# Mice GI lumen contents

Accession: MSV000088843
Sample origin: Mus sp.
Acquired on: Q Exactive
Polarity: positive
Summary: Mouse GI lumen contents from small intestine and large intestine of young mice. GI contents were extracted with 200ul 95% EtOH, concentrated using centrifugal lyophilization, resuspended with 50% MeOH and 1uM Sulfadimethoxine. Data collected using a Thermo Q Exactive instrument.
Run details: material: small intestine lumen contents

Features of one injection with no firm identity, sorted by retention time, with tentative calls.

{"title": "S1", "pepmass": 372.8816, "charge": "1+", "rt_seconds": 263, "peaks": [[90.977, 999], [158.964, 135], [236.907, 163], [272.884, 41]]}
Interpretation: Likely inorganic or metal-containing ion. (p = 0.80)

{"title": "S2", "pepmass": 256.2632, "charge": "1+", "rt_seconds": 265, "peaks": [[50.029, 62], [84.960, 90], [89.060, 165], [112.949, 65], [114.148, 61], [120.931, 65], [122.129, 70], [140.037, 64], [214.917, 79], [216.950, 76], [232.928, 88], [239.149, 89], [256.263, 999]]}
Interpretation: Tentative composition C16H34NO+. Another ion of the same compound would help confirm this.

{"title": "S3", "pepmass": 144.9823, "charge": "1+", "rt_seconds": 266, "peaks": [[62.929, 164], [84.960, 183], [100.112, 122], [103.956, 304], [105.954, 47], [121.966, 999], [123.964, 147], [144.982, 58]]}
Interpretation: Likely inorganic or metal-containing ion. (p = 0.80)

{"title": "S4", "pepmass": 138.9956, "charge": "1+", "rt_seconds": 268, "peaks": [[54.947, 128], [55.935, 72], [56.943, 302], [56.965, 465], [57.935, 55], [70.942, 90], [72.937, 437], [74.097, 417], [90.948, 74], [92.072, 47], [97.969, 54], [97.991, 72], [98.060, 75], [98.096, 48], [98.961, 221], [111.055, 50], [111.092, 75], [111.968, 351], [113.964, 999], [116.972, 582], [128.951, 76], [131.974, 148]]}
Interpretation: Likely inorganic or metal-containing ion. (p = 0.80)

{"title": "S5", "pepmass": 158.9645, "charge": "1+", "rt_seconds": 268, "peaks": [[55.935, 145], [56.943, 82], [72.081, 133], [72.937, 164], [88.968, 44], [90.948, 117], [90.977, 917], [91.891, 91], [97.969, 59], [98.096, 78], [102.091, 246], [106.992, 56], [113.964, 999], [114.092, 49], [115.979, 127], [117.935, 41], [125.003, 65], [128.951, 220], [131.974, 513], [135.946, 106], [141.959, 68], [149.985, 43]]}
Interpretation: Likely inorganic or metal-containing ion. (p = 0.80)

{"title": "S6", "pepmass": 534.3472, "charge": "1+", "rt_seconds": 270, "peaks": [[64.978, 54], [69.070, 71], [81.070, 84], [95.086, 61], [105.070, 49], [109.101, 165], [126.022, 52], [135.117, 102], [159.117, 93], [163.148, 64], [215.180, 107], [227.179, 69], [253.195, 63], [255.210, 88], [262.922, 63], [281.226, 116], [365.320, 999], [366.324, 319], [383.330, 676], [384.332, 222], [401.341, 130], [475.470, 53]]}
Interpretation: Tentative composition C27H52NO7S+. A better scan would help confirm this.

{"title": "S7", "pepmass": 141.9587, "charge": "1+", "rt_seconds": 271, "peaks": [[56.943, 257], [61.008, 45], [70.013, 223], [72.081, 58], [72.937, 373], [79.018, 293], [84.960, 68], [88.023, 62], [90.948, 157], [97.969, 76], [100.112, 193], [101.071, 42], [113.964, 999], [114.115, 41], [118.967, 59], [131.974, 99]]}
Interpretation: Likely inorganic or metal-containing ion. (p = 0.80)

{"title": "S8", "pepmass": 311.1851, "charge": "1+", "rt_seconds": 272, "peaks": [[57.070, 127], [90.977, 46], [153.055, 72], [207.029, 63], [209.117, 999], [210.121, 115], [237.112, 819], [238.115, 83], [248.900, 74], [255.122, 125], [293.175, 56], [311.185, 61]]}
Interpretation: Ion C17H27O5+, likely [M+H]+ of C17H26O5; structure open. (p = 0.81).
Assigned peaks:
311.185 = precursor
293.175 = C17H25O4+ (H2O lost)
255.122 = C13H19O5+ (C4H8 lost)
237.112 = C13H17O4+ (C4H10O lost)
209.117 = C12H17O3+
153.055 = C8H9O3+
57.070 = C4H9+

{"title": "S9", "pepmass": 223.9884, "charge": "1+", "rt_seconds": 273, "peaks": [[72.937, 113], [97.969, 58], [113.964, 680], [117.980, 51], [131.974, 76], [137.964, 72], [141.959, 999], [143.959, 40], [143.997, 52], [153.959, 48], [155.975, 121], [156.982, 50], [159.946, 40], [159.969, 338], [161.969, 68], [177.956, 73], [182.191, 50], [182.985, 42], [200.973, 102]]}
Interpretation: Likely inorganic or metal-containing ion. (p = 0.80)

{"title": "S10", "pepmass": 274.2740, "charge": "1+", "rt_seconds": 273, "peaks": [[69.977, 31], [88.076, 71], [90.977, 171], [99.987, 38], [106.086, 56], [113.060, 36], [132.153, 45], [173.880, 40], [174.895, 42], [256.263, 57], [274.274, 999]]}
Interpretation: Composition C16H36NO2+; not identified further.

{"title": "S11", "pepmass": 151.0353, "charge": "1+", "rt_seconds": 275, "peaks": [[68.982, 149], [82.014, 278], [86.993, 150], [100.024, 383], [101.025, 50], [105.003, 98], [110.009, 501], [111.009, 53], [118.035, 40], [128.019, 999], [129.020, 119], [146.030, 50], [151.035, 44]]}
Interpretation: Reads as magnesium adduct ion (MgC5H7N2O2+). (p = 0.79)

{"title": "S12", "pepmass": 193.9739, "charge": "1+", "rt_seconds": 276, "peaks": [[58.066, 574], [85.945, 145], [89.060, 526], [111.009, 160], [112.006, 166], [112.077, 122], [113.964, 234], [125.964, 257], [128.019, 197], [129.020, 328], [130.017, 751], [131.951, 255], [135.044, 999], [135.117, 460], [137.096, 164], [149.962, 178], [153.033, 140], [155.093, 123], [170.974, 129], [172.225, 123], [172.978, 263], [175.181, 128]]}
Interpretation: Not annotated.

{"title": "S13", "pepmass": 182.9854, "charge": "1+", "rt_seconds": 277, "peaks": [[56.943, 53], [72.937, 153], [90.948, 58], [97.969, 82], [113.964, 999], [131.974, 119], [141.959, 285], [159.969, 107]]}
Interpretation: Likely inorganic or metal-containing ion. (p = 0.80)

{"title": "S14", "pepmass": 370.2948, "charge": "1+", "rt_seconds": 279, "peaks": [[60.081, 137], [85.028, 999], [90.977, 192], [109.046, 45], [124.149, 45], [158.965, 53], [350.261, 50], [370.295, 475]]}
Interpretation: Composition C21H40NO4+; not identified further. Class: Fatty Acyls. A better scan would help confirm this. (p = 0.97).
Assigned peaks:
370.295 = precursor
85.028 = C4H5O2+
60.081 = C3H10N+

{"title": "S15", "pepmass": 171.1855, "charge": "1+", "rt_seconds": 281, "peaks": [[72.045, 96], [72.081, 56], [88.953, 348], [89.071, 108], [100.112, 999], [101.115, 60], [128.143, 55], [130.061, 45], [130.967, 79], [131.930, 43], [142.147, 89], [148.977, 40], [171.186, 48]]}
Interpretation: Ion C10H23N2+, likely [M+H]+ of C10H22N2; structure open. A better scan would help confirm this. (p = 0.80).
Assigned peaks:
171.186 = precursor
128.143 = C8H18N+ (C2H5N lost)
100.112 = C6H14N+ (C4H9N lost)
72.081 = C4H10N+ (C6H13N lost)

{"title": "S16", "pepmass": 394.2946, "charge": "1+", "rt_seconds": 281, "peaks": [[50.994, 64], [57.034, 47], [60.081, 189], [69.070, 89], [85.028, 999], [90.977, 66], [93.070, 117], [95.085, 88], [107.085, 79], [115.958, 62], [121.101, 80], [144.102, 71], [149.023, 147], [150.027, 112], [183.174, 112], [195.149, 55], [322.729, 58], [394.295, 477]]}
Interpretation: Tentative composition C23H40NO4+. Class: Fatty Acyls. A better scan would help confirm this. (p = 0.89).
Assigned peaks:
394.295 = precursor
183.174 = C12H23O+
149.023 = C8H5O3+
144.102 = C7H14NO2+
121.101 = C9H13+
107.085 = C8H11+
95.085 = C7H11+
93.070 = C7H9+
85.028 = C4H5O2+
69.070 = C5H9+
60.081 = C3H10N+
57.034 = C3H5O+

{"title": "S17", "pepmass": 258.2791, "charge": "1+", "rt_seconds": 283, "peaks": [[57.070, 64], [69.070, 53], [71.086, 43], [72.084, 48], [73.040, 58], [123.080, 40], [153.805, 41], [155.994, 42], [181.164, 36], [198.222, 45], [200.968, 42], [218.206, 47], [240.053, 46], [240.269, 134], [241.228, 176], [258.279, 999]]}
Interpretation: Tentative composition C16H36NO+.

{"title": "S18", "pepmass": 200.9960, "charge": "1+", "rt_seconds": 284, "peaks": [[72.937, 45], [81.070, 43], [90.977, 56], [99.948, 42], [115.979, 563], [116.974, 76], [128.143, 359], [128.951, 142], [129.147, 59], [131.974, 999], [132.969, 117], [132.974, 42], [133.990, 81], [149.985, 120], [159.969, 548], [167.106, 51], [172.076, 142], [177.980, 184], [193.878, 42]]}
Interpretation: Likely inorganic or metal-containing ion. (p = 0.80)

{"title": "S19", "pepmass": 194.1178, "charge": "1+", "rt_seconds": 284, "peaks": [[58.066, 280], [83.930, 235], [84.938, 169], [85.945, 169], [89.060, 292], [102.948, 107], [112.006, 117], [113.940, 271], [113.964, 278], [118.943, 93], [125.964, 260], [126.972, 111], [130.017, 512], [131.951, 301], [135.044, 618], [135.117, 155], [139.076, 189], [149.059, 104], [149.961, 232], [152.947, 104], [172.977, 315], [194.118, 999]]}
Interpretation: Ion C11H16NO2+, likely [M+H]+ of C11H15NO2; structure open. Some main peaks are unassigned, so the spectrum may be mixed.

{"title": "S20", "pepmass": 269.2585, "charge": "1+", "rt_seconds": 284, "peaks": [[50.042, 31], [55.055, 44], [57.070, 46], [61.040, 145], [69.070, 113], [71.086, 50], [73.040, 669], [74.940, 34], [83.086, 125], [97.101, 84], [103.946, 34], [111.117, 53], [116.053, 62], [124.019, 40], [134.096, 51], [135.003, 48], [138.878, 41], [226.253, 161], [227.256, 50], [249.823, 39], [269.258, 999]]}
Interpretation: Ion C16H33N2O+, likely [M+H]+ of C16H32N2O; structure open. (p = 0.80).
Assigned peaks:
269.258 = precursor
226.253 = C15H32N+ (HNCO lost)
134.096 = C9H12N+
111.117 = C8H15+
97.101 = C7H13+
83.086 = C6H11+
73.040 = C2H5N2O+
71.086 = C5H11+
69.070 = C5H9+
57.070 = C4H9+
55.055 = C4H7+

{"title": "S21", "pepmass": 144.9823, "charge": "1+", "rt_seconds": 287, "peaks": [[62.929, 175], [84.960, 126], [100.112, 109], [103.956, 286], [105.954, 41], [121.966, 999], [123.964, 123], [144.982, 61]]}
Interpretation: Likely inorganic or metal-containing ion. (p = 0.80)

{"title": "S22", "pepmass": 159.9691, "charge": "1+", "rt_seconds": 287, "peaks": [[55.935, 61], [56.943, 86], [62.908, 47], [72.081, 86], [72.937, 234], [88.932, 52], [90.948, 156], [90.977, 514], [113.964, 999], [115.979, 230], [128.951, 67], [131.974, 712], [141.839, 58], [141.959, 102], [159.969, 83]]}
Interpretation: Likely inorganic or metal-containing ion. (p = 0.80)
